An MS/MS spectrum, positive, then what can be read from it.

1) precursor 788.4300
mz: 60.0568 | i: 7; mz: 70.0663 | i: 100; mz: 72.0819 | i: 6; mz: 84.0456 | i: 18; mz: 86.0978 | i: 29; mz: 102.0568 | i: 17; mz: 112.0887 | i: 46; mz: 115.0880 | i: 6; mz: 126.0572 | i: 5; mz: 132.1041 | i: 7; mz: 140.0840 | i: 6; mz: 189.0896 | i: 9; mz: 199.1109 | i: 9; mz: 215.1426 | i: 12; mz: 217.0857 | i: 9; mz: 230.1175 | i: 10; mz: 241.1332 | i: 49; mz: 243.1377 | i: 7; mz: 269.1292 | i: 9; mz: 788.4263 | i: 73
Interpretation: Fragments with one fitting formula: 84.0456 C4H6NO+, 72.0819 C4H10N+, 70.0663 C4H8N+. Commonly read as 84.0456 (glutamate or glutamine fragment), 70.0663 (proline immonium), though other structures fit. RT = 225 s

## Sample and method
Organism: Mus musculus
MS platform: Q Exactive
Dataset: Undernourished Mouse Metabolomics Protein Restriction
